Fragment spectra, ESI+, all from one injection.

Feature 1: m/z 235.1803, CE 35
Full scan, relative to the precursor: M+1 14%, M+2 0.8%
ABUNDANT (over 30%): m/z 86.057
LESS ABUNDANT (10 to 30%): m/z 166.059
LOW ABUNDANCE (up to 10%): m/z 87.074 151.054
Best ion formula, uncertain: C14H23N2O+. Much of the strong signal is not assigned to this ion. RT = 1779 s

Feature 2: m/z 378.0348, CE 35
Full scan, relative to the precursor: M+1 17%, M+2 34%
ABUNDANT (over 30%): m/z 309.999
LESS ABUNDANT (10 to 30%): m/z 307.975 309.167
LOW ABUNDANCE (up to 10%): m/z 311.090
Likely inorganic or metal-containing ion. This scan alone may not settle the call. Estimated probability 0.78. RT = 1793 s

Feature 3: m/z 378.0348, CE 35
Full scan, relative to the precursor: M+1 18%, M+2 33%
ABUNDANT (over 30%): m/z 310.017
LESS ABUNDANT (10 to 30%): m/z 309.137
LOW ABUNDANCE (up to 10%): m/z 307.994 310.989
Likely inorganic or metal-containing ion. This scan alone may not settle the call. Estimated probability 0.78. RT = 1790 s

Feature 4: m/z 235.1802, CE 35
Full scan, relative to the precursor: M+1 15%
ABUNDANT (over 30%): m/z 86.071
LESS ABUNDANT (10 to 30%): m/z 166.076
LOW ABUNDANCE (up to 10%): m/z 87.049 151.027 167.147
Best ion formula, uncertain: C14H23N2O+. This scan alone may not settle the call. Estimated probability 0.73. RT = 1780 s

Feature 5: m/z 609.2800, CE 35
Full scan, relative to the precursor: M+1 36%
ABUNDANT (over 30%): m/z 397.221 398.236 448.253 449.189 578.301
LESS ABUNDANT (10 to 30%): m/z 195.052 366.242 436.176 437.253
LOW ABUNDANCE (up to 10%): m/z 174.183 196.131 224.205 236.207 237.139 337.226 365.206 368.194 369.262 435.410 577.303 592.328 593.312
[M+H]+ of C33H40N2O9; best candidate, uncertain: Reserpine, COC(=O)C1C2CC3c4[nH]c5cc(OC)ccc5c4CCN3CC2CC(OC(=O)c2cc(OC)c(OC)c(OC)c2)C1OC. This scan alone may not settle the call. Estimated probability 0.58. RT = 1777 s.
Annotated peaks: m/z 195.052 C6H11O7+ | m/z 365.206 C19H29N2O5+ | m/z 366.242 C24H32NO2+ | m/z 436.176 C25H26NO6+ | m/z 449.189 C22H29N2O8+
Candidates for C33H40N2O9 [M+H]+, with the chance of each: 0.58 Reserpine, COC(=O)C1C2CC3c4[nH]c5cc(OC)ccc5c4CCN3CC2CC(OC(=O)c2cc(OC)c(OC)c(OC)c2)C1OC | 0.13 Methoserpidine, COC(=O)C1C2CC3c4[nH]c5ccc(OC)cc5c4CCN3CC2CC(OC(=O)c2cc(OC)c(OC)c(OC)c2)C1OC | 0.29 not listed

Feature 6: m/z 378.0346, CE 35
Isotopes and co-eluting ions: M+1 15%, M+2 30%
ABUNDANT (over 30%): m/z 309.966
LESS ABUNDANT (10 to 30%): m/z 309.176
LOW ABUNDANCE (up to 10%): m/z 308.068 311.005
Likely inorganic or metal-containing ion. This scan alone may not settle the call. Estimated probability 0.78. RT = 1778 s

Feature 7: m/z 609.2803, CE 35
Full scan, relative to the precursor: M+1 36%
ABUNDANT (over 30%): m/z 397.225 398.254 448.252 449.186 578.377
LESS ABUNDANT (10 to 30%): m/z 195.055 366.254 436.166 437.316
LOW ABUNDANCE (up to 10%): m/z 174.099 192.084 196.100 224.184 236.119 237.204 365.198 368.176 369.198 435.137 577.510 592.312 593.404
Best ion formula, uncertain: C33H41N2O9+. This scan alone may not settle the call. RT = 1775 s

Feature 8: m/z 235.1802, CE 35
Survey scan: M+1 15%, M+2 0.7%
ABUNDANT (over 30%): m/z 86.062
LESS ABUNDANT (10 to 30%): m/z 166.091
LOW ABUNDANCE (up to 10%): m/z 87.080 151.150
Best ion formula, uncertain: C14H23N2O+. This scan alone may not settle the call. Estimated probability 0.73. RT = 1782 s.
Annotated peaks: m/z 86.062 C4H8NO+ | m/z 87.080 C5H11O+

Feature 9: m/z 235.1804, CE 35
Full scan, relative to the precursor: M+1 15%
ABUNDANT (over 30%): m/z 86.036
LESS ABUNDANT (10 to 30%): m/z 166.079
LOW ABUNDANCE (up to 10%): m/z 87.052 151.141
Best ion formula, uncertain: C14H23N2O+. This scan alone may not settle the call. Much of the strong signal is not assigned to this ion. RT = 1788 s

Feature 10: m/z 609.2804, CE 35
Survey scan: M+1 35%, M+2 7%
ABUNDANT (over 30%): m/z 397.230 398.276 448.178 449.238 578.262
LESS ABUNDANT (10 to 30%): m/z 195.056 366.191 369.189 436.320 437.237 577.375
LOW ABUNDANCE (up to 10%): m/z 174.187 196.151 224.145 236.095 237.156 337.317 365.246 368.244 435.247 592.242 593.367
Likely Reserpine, COC(=O)C1C2CC3c4[nH]c5cc(OC)ccc5c4CCN3CC2CC(OC(=O)c2cc(OC)c(OC)c(OC)c2)C1OC or a close isomer (C33H40N2O9, [M+H]+). This scan alone may not settle the call. Estimated probability 0.71. RT = 1771 s.
Annotated peaks: m/z 195.056 C12H7N2O+ | m/z 366.191 C19H28NO6+ | m/z 368.244 C20H34NO5+ | m/z 448.178 C26H26NO6+
Candidates for C33H40N2O9 [M+H]+, with the chance of each: 0.23 Reserpine, COC(=O)C1C2CC3c4[nH]c5cc(OC)ccc5c4CCN3CC2CC(OC(=O)c2cc(OC)c(OC)c(OC)c2)C1OC | 0.09 Methoserpidine, COC(=O)C1C2CC3c4[nH]c5ccc(OC)cc5c4CCN3CC2CC(OC(=O)c2cc(OC)c(OC)c(OC)c2)C1OC | 0.68 not listed

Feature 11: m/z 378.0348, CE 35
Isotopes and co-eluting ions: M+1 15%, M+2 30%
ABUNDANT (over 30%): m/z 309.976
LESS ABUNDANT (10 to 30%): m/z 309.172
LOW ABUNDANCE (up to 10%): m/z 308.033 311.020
Likely inorganic or metal-containing ion. This scan alone may not settle the call. Estimated probability 0.78. RT = 1770 s

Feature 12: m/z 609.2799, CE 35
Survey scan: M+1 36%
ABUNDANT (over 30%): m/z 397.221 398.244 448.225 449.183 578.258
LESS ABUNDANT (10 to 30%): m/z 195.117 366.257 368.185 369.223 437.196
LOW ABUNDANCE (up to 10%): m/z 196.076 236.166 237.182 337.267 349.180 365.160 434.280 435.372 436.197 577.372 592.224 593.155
[M+H]+ of C33H40N2O9; best candidate, uncertain: Reserpine, COC(=O)C1C2CC3c4[nH]c5cc(OC)ccc5c4CCN3CC2CC(OC(=O)c2cc(OC)c(OC)c(OC)c2)C1OC. This scan alone may not settle the call. Estimated probability 0.58. RT = 1779 s.
Annotated peaks: m/z 195.117 C15H15+ | m/z 196.076 C13H10NO+ | m/z 236.166 C14H22NO2+ | m/z 365.160 C19H25O7+ | m/z 368.185 C22H26NO4+ | m/z 436.197 C22H30NO8+ | m/z 448.225 C31H30NO2+
Candidates for C33H40N2O9 [M+H]+, with the chance of each: 0.58 Reserpine, COC(=O)C1C2CC3c4[nH]c5cc(OC)ccc5c4CCN3CC2CC(OC(=O)c2cc(OC)c(OC)c(OC)c2)C1OC | 0.13 Methoserpidine, COC(=O)C1C2CC3c4[nH]c5ccc(OC)cc5c4CCN3CC2CC(OC(=O)c2cc(OC)c(OC)c(OC)c2)C1OC | 0.29 not listed

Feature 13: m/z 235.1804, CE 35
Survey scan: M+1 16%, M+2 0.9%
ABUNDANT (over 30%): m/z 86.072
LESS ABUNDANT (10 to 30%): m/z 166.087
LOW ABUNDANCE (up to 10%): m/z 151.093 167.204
Best ion formula, uncertain: C14H23N2O+. This scan alone may not settle the call. Estimated probability 0.73. RT = 1792 s

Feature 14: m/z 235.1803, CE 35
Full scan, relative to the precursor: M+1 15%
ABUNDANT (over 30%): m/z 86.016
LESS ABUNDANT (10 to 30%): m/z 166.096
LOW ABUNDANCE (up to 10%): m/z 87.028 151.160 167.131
Best ion formula, uncertain: C14H23N2O+. This scan alone may not settle the call. Estimated probability 0.73. RT = 1786 s

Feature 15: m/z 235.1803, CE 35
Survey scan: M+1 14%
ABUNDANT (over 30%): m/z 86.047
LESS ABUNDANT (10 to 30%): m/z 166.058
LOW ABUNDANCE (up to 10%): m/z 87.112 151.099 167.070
Best ion formula, uncertain: C14H23N2O+. Estimated probability 0.63. RT = 1775 s

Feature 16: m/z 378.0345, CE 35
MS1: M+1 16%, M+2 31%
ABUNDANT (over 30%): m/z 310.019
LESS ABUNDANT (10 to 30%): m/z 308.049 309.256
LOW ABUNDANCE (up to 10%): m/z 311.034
Likely inorganic or metal-containing ion. This scan alone may not settle the call. Estimated probability 0.78. RT = 1780 s

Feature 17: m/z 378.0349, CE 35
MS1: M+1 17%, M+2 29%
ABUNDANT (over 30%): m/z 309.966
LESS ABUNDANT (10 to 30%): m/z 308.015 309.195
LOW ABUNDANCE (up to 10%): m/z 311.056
Likely inorganic or metal-containing ion. This scan alone may not settle the call. Estimated probability 0.78. RT = 1788 s

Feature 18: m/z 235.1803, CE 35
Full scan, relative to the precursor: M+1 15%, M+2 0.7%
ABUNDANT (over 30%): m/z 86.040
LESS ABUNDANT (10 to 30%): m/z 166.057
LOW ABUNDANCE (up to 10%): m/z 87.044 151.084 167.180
Best ion formula, uncertain: C14H23N2O+. This scan alone may not settle the call. Much of the strong signal is not assigned to this ion. RT = 1777 s

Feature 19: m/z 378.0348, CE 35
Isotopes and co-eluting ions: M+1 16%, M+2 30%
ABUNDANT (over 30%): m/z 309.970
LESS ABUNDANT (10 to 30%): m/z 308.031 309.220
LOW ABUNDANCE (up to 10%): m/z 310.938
Likely inorganic or metal-containing ion. This scan alone may not settle the call. Estimated probability 0.78. RT = 1785 s

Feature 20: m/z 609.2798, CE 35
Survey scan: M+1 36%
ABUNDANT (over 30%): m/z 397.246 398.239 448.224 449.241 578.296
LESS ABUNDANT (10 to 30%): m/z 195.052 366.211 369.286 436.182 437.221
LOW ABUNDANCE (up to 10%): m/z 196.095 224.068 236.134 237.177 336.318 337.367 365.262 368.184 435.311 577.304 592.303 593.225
[M+H]+ of C33H40N2O9; best candidate, uncertain: Reserpine, COC(=O)C1C2CC3c4[nH]c5cc(OC)ccc5c4CCN3CC2CC(OC(=O)c2cc(OC)c(OC)c(OC)c2)C1OC. This scan alone may not settle the call. Estimated probability 0.58. RT = 1781 s.
Annotated peaks: m/z 366.211 C16H32NO8+ | m/z 368.184 C22H26NO4+ | m/z 449.241 C27H33N2O4+
Candidates for C33H40N2O9 [M+H]+, with the chance of each: 0.58 Reserpine, COC(=O)C1C2CC3c4[nH]c5cc(OC)ccc5c4CCN3CC2CC(OC(=O)c2cc(OC)c(OC)c(OC)c2)C1OC | 0.13 Methoserpidine, COC(=O)C1C2CC3c4[nH]c5ccc(OC)cc5c4CCN3CC2CC(OC(=O)c2cc(OC)c(OC)c(OC)c2)C1OC | 0.29 not listed

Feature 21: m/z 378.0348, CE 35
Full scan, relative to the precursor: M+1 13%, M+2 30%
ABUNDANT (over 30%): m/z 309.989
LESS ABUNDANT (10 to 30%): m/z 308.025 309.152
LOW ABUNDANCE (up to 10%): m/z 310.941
Likely inorganic or metal-containing ion. This scan alone may not settle the call. Estimated probability 0.78. RT = 1774 s

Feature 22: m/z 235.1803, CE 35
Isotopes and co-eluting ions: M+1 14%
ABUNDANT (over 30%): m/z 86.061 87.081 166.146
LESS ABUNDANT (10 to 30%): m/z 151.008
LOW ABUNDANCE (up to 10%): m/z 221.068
Best ion formula, uncertain: C14H23N2O+. This scan alone may not settle the call. Estimated probability 0.73. RT = 1785 s.
Annotated peaks: m/z 86.061 C4H8NO+ | m/z 87.081 C5H11O+

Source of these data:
Listed for the study as a whole: Jatropha curcas, blank sample
Acquired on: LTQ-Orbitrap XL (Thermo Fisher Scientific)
Sample: isolate: KDRI2022_SE15_JC0001; organism: Jatropha curcas; dev stage: stage 1 (female flower-buds)
Study: Comparison of fruit metabolites among developmental stages of Jatropha curcas
